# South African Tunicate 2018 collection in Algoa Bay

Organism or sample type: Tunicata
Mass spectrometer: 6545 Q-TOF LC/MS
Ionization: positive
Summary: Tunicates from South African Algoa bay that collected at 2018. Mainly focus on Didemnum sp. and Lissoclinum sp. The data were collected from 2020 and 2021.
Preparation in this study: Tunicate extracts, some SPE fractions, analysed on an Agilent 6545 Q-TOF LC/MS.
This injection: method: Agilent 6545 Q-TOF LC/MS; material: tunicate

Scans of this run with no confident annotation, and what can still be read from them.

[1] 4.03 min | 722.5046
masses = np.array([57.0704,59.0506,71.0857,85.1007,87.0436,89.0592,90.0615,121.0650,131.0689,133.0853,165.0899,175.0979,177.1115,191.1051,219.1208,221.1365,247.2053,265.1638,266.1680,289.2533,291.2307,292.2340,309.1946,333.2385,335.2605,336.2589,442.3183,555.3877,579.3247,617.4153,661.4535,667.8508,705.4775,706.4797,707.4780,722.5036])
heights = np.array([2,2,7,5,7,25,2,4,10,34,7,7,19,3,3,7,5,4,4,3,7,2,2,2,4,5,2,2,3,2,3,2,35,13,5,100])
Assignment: Tentatively CCCCCCCCCc1ccc(OCCOCCOCCOCCOCCOCCOCCOCCOCCOCCOCCO)cc1 or a related isomer (C37H68O12, [M+NH4]+).
Peaks: 722.5036 precursor; 705.4775 C37H69O12+ (NH3 lost); 661.4535 C35H65O11+ (C2H7NO lost); 335.2605 C24H33N+•; 291.2307 C19H31O2+; 289.2533 C20H33O+; 265.1638 C12H25O6+; 247.2053 C17H27O+; 177.1115 C8H17O4+; 175.0979 C11H13NO+•; 165.0899 C10H13O2+; 133.0853 C6H13O3+; 121.0650 C8H9O+; 89.0592 C4H9O2+; 87.0436 C4H7O2+; 85.1007 C6H13+; 71.0857 C5H11+; 57.0704 C4H9+
Ranked candidates for C37H68O12 [M+NH4]+: CCCCCCCCCc1ccc(OCCOCCOCCOCCOCCOCCOCCOCCOCCOCCOCCO)cc1: 0.26; CCCCCCC(C)(C)c1ccc(OCCOCCOCCOCCOCCOCCOCCOCCOCCOCCOCCO)cc1: 0.14; CCC(C)CCC(CC)c1ccc(OCCOCCOCCOCCOCCOCCOCCOCCOCCOCCOCCO)cc1: 0.03; none of these: 0.57

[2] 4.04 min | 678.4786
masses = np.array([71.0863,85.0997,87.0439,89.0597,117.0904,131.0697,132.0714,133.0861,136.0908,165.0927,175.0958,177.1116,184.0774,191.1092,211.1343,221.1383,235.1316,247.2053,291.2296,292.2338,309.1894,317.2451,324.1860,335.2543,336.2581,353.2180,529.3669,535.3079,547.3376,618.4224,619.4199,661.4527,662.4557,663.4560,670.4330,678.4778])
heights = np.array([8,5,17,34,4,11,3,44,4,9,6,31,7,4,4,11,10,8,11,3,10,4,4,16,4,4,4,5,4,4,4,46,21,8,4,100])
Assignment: Ion formula probably C35H68NO11+.
Peaks: 678.4778 precursor; 661.4527 C35H65O11+ (NH3 lost); 618.4224 C32H60NO10+ (C3H8O lost); 535.3079 C26H47O11+; 353.2180 C16H33O8+; 317.2451 C21H33O2+; 309.1894 C14H29O7+; 291.2296 C19H31O2+; 247.2053 C17H27O+; 235.1316 C14H19O3+; 221.1383 C10H21O5+; 177.1116 C8H17O4+; 175.0958 C8H15O4+; 133.0861 C6H13O3+; 131.0697 C6H11O3+; 117.0904 C6H13O2+; 89.0597 C4H9O2+; 87.0439 C4H7O2+; 71.0863 C5H11+
Ranked candidates for C35H64O11 [M+NH4]+: CCCCCCCCCc1ccc(OCCOCCOCCOCCOCCOCCOCCOCCOCCOCCO)cc1: 0.43; none of these: 0.57

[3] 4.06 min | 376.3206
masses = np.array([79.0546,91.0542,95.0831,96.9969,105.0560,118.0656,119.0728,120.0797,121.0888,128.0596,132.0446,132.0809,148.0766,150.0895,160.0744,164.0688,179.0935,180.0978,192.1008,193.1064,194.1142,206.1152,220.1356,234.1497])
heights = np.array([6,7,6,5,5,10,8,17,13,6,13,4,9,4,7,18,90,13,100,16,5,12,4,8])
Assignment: Ion formula probably C24H42NO2+.
Peaks: 192.1008 C11H14NO2+; 179.0935 C10H13NO2+•; 160.0744 C10H10NO+; 132.0809 C9H10N+; 132.0446 C8H6NO+; 121.0888 C8H11N+•; 120.0797 C8H10N+; 118.0656 C8H8N+; 91.0542 C7H7+; 79.0546 C6H7+
Ranked candidates for C24H41NO2 [M+H]+: 4-(4-tetradecoxyphenyl)morpholine, CCCCCCCCCCCCCCOc1ccc(N2CCOCC2)cc1: 0.10; none of these: 0.90

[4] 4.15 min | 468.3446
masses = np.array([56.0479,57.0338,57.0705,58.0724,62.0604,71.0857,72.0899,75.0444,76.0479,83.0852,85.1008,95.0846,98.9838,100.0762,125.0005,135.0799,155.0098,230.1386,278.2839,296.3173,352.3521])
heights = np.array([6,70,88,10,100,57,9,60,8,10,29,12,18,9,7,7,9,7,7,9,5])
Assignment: Ion formula probably C23H51NO6P+. This scan alone may not settle the call.
Peaks: 155.0098 C3H8O5P+; 135.0799 C9H11O+; 125.0005 C2H6O4P+; 100.0762 C5H10NO+; 98.9838 H4O4P+; 95.0846 C7H11+; 85.1008 C6H13+; 83.0852 C6H11+; 75.0444 C3H7O2+; 71.0857 C5H11+; 62.0604 C2H8NO+; 57.0705 C4H9+; 57.0338 C3H5O+

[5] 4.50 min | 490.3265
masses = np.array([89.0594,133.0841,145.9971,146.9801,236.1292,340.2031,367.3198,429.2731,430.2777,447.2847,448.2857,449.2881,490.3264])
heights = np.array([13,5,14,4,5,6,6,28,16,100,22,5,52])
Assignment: Probably LPE O-18:0, C23H50NO6P, as [M+Na]+.
Peaks: 490.3264 precursor; 447.2847 C21H45NaO6P+ (C2H5N lost); 429.2731 C21H43NaO5P+ (C2H7NO lost); 145.9971 C2H6NNaO3P+

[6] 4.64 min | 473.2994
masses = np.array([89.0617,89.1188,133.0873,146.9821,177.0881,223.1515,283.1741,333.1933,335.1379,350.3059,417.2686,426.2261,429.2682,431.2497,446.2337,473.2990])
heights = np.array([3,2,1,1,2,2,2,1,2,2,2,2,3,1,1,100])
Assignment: Ion formula probably C23H47NaO6P+. This ion alone may not settle the call.

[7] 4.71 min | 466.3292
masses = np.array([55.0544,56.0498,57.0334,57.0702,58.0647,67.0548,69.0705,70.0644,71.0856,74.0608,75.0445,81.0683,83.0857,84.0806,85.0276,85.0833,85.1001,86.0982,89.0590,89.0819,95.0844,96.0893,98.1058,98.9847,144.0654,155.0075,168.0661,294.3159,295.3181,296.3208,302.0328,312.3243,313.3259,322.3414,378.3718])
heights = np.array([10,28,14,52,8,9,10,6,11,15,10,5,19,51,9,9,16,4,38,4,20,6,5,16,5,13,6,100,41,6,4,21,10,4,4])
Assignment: Ion C23H49NO6P+, likely [M+H]+ of C23H48NO6P; structure open.
Peaks: 312.3243 C20H42NO+; 294.3159 C20H40N+; 168.0661 C8H10NO3+; 144.0654 C6H10NO3+; 98.9847 H4O4P+; 95.0844 C7H11+; 85.1001 C6H13+; 85.0276 C4H5O2+; 84.0806 C5H10N+; 83.0857 C6H11+; 75.0445 C3H7O2+; 74.0608 C3H8NO+; 71.0856 C5H11+; 70.0644 C4H8N+; 69.0705 C5H9+; 67.0548 C5H7+; 58.0647 C3H8N+; 57.0702 C4H9+; 57.0334 C3H5O+; 56.0498 C3H6N+; 55.0544 C4H7+

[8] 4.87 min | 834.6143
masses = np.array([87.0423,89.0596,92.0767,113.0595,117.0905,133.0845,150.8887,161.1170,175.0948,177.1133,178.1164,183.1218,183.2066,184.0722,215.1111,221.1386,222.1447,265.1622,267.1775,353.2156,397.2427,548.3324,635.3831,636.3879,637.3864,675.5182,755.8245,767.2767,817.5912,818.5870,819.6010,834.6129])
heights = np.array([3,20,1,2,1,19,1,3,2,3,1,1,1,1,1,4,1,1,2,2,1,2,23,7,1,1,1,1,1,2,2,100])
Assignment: Ion C41H88NO15+, likely [M+NH4]+ of C41H84O15; structure open. This scan alone may not settle the call.
Peaks: 834.6129 precursor; 817.5912 C41H85O15+ (NH3 lost); 635.3831 C28H59O15+; 397.2427 C18H37O9+; 353.2156 C16H33O8+; 221.1386 C10H21O5+; 161.1170 C8H17O3+; 117.0905 C6H13O2+; 113.0595 C6H9O2+; 89.0596 C4H9O2+
Ranked candidates for C41H84O15 [M+NH4]+: CCCCCCCCCCCCCOCCOCCOCCOCCOCCOCCOCCOCCOCCOCCOCCOCCOCCOCCO: 0.22; CC(C)CCCCCCCCCCOCCOCCOCCOCCOCCOCCOCCOCCOCCOCCOCCOCCOCCOCCO: 0.05; none of these: 0.73

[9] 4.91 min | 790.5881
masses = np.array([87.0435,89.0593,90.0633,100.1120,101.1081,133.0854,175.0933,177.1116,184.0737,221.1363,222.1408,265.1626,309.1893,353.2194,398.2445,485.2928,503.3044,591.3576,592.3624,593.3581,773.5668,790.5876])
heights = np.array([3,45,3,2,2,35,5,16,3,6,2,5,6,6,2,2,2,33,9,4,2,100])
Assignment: Ion C39H84NO14+, likely [M+NH4]+ of C39H80O14; structure open. Likely class: Organooxygen compounds.
Peaks: 790.5876 precursor; 591.3576 C26H55O14+; 503.3044 C22H47O12+; 353.2194 C19H31NO5+•; 309.1893 C14H29O7+; 265.1626 C12H25O6+; 177.1116 C8H17O4+; 133.0854 C6H13O3+; 89.0593 C4H9O2+; 87.0435 C4H7O2+
Ranked candidates for C39H80O14 [M+NH4]+: CCCCCCCCCCCCCOCCOCCOCCOCCOCCOCCOCCOCCOCCOCCOCCOCCOCCO: 0.30; CCCCCCCCCCCC(C)OCCOCCOCCOCCOCCOCCOCCOCCOCCOCCOCCOCCOCCO (in silico): 0.04; CC(C)CCCCCCCCCCOCCOCCOCCOCCOCCOCCOCCOCCOCCOCCOCCOCCOCCO: 0.04; none of these: 0.62

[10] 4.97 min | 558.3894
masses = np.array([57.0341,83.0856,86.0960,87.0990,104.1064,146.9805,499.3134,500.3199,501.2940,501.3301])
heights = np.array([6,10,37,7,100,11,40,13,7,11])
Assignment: Ion C28H58NNaO6P+, likely [M+Na]+ of C28H58NO6P; structure open. Likely class: Glycerophospholipids.
Peaks: 501.3301 C25H51NaO6P+ (C3H7N lost); 499.3134 C25H49NaO6P+ (C3H9N lost); 146.9805 C2H5NaO4P+; 104.1064 C5H14NO+; 86.0960 C5H12N+; 83.0856 C6H11+; 57.0341 C3H5O+

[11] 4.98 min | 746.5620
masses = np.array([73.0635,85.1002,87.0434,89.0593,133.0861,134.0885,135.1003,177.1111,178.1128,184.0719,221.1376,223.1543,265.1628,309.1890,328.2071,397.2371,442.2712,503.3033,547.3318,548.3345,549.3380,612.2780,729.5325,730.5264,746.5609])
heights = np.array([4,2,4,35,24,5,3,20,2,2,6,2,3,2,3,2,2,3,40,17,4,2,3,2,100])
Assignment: Ion formula probably C37H80NO13+.
Peaks: 746.5609 precursor; 730.5264 C36H76NO13+ (CH4 lost); 729.5325 C37H77O13+ (NH3 lost); 547.3318 C24H51O13+; 503.3033 C22H47O12+; 397.2371 C25H33O4+; 328.2071 C24H26N+; 309.1890 C14H29O7+; 265.1628 C12H25O6+; 223.1543 C10H23O5+; 221.1376 C10H21O5+; 177.1111 C8H17O4+; 135.1003 C6H15O3+; 133.0861 C6H13O3+; 89.0593 C4H9O2+; 87.0434 C4H7O2+; 85.1002 C6H13+
Ranked candidates for C37H76O13 [M+NH4]+: CCCCCCCCCCCCCOCCOCCOCCOCCOCCOCCOCCOCCOCCOCCOCCOCCO: 0.16; CCCCCCCCCCCC(C)OCCOCCOCCOCCOCCOCCOCCOCCOCCOCCOCCOCCO (in silico): 0.06; none of these: 0.78

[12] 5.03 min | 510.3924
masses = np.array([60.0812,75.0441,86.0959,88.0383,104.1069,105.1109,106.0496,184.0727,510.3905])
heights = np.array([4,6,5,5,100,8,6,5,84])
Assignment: Ion C26H57NO6P+, likely [M+H]+ of C26H56NO6P; structure open. Likely class: Glycerophospholipids.
Peaks: 510.3905 precursor; 106.0496 C3H8NO3+; 104.1069 C5H14NO+; 88.0383 C3H6NO2+; 86.0959 C5H12N+; 75.0441 C3H7O2+; 60.0812 C3H10N+

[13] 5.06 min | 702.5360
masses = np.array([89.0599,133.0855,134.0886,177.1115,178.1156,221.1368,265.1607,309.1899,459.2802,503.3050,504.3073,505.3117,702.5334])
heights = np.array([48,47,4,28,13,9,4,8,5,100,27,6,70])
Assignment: Ion formula probably C35H76NO12+.
Peaks: 702.5334 precursor; 503.3050 C22H47O12+; 459.2802 C20H43O11+; 309.1899 C14H29O7+; 221.1368 C10H21O5+; 177.1115 C8H17O4+; 133.0855 C6H13O3+; 89.0599 C4H9O2+
Ranked candidates for C35H72O12 [M+NH4]+: CCCCCCCCCCCCCOCCOCCOCCOCCOCCOCCOCCOCCOCCOCCOCCO: 0.26; CCCCCCCCCCCC(C)OCCOCCOCCOCCOCCOCCOCCOCCOCCOCCOCCO (in silico): 0.04; none of these: 0.70

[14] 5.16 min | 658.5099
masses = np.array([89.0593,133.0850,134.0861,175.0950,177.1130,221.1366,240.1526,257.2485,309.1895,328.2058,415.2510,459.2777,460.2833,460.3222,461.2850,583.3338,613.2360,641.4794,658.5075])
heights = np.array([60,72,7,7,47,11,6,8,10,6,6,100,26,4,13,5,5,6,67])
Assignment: Ion C33H72NO11+, likely [M+NH4]+ of C33H68O11; structure open. This scan alone may not settle the call.
Peaks: 658.5075 precursor; 641.4794 C33H69O11+ (NH3 lost); 459.2777 C20H43O11+; 415.2510 C18H39O10+; 309.1895 C14H29O7+; 133.0850 C6H13O3+; 89.0593 C4H9O2+

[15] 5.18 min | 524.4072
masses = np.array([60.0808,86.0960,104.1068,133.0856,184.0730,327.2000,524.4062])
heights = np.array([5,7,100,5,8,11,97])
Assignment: Probably LPC O-19:0, C27H58NO6P, as [M+H]+.
Peaks: 524.4062 precursor; 104.1068 C5H14NO+; 86.0960 C5H12N+; 60.0808 C3H10N+

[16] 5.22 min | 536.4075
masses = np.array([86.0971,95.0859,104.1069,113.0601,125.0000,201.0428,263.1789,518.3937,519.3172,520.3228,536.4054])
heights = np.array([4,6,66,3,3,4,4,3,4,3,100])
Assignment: A weak lead: LPC O-20:1, C28H58NO6P, [M+H]+.
Peaks: 536.4054 precursor; 518.3937 C28H57NO5P+ (H2O lost); 263.1789 C20H23+; 125.0000 C2H6O4P+; 113.0601 C6H9O2+; 104.1069 C5H14NO+; 95.0859 C7H11+; 86.0971 C5H12N+
